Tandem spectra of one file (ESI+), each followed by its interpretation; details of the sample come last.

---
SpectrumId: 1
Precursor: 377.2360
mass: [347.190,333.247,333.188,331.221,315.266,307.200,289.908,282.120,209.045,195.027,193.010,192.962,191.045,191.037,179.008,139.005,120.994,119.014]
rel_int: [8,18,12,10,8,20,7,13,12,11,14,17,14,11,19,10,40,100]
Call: Tentative composition C19H37O5S+. A better scan would help confirm this. It comes off at 413 s.

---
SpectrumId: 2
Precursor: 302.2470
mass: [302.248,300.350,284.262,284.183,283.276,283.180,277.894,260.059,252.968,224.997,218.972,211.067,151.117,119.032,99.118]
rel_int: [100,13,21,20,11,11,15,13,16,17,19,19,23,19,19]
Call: Tentative composition C20H32NO+. A better scan would help confirm this. Much of the strong signal is not assigned to this ion. It comes off at 416 s.

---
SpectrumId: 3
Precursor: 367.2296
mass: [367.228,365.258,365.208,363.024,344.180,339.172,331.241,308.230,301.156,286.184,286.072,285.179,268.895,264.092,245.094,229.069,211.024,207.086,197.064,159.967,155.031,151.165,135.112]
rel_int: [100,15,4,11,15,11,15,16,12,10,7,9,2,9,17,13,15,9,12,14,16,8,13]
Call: Tentative composition C24H31O3+. A better scan would help confirm this. Much of the strong signal is not assigned to this ion. It comes off at 416 s.

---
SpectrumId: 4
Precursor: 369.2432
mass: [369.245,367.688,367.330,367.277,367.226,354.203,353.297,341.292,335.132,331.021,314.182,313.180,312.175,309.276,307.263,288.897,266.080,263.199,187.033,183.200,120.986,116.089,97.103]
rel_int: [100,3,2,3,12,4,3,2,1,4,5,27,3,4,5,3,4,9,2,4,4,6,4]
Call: Composition C19H38NaO3S+; not identified further. This ion alone may not settle the call. It comes off at 421 s.

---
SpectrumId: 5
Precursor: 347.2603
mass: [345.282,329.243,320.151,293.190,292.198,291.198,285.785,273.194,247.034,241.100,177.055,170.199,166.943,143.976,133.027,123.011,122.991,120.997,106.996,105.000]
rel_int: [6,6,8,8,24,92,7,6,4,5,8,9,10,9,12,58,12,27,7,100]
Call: C19H39O3S+; most likely C19H38O3S as [M+H]+. No structure assigned. It comes off at 421 s.
Assigned peaks: 105.000 C3H5O2S+ | 123.011 C3H7O3S+ | 291.198 C15H31O3S+ (loss of C4H8)

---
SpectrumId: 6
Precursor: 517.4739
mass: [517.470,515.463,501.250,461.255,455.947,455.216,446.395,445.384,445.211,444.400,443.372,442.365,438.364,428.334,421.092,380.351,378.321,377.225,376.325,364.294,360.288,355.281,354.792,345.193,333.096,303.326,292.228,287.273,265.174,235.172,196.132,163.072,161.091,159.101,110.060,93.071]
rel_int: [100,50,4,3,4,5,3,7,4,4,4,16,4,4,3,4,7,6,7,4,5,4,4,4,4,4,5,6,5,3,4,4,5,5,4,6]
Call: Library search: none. Formula: undetermined. Low-mass fragments fit 161.091 C6H13N2O3+, 110.060 C6H8NO+. It comes off at 423 s.

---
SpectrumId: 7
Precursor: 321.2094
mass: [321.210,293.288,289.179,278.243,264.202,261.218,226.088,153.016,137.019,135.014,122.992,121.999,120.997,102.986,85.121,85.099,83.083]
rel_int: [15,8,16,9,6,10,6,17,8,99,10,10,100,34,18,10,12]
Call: Composition C16H33O4S+; not identified further. A better scan would help confirm this. Much of the strong signal is not assigned to this ion. It comes off at 424 s.

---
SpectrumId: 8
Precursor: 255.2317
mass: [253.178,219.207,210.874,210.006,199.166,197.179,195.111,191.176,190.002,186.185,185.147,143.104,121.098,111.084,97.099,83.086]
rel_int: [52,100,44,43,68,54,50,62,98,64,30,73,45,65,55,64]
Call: Tentative composition C16H31O2+. A better scan would help confirm this. Much of the strong signal is not assigned to this ion. It comes off at 428 s.

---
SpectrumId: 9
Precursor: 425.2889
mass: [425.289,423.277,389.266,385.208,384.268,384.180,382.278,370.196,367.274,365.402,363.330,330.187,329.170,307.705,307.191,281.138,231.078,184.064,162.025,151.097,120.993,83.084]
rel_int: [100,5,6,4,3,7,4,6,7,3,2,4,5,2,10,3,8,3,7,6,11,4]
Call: Tentative composition C22H42NaO6+. This ion alone may not settle the call. It comes off at 434 s.

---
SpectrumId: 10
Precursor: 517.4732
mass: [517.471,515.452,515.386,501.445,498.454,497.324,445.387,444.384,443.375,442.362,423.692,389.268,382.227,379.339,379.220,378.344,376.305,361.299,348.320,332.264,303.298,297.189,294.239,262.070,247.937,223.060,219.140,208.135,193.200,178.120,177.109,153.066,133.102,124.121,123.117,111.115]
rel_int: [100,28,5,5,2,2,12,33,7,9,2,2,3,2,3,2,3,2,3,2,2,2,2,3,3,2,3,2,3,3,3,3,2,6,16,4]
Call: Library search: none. Formula: undetermined. Low-mass fragments fit 133.102 C10H13+, 123.117 C9H15+. It comes off at 434 s.

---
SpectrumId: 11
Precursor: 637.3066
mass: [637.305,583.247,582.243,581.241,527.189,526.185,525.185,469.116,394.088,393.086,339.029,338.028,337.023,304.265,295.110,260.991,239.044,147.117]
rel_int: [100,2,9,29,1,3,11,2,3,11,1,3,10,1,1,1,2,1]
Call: Tentative composition C33H51O8P2+. It comes off at 440 s.
Assigned peaks: 147.117 C11H15+ | 239.044 C4H17O7P2+ | 260.991 C5H11O8P2+ | 337.023 C11H15O8P2+ | 393.086 C15H23O8P2+ | 469.116 C21H27O8P2+ | 526.185 C25H36O8P2+• | 581.241 C29H43O8P2+ (loss of C4H8) | 637.305 C33H51O8P2+ (precursor)

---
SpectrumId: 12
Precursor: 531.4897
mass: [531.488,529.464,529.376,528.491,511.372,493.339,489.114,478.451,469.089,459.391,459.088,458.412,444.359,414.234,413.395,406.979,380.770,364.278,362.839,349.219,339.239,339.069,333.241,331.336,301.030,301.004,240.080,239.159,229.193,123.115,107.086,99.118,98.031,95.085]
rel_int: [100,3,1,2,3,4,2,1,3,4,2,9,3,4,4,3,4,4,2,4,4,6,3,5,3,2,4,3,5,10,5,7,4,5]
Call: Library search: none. Formula: undetermined. Low-mass fragments fit 107.086 C8H11+, 95.085 C7H11+. It comes off at 442 s.

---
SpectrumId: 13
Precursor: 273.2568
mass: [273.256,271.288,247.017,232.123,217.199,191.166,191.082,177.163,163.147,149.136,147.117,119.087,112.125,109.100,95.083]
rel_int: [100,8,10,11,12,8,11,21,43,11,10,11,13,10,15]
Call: Composition C20H33+; not identified further. It comes off at 443 s.

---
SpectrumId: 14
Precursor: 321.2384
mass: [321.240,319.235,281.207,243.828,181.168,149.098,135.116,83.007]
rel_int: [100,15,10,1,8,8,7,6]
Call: Tentative composition C18H34NaO3+. This ion alone may not settle the call. It comes off at 444 s.

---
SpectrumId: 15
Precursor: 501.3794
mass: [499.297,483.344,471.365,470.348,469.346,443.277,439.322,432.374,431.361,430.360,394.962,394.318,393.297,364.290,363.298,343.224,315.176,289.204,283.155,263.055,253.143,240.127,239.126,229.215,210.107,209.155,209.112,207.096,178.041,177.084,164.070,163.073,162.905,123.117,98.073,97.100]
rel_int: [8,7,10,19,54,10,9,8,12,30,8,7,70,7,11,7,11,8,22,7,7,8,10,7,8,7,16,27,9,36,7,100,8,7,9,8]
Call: Tentative composition C24H49N6O5+. It comes off at 444 s.
Assigned peaks: 123.117 C9H15+ | 163.073 C6H7N6+ | 164.070 C9H10NO2+ | 209.112 C7H17N2O5+ | 210.107 C6H16N3O5+ | 229.215 C14H29O2+ | 283.155 C15H23O5+ | 315.176 C12H23N6O4+ | 343.224 C17H31N2O5+ | 363.298 C17H39N4O4+ | 364.290 C16H38N5O4+ | 394.318 C21H40N5O2+ | 471.365 C23H47N6O4+ (loss of CH2O)

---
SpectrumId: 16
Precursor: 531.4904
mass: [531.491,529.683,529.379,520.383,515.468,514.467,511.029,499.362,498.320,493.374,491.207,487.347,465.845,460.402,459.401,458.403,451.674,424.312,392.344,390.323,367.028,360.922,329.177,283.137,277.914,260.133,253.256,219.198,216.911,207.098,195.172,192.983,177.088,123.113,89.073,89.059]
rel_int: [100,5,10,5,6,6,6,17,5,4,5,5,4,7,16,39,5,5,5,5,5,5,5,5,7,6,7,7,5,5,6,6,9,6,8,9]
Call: Tentative composition C34H63N2O2+. A better scan would help confirm this. It comes off at 444 s.

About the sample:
Sample origin: Homo sapiens
Mass spectrometer: maXis
Dentition stage: Mixed
Clinical group: healthy, caries free
Extract: methanol-water (4:1)
Material: saliva
Method: C18 reverse phase, ESI positive, maXis
Title: Children Saliva
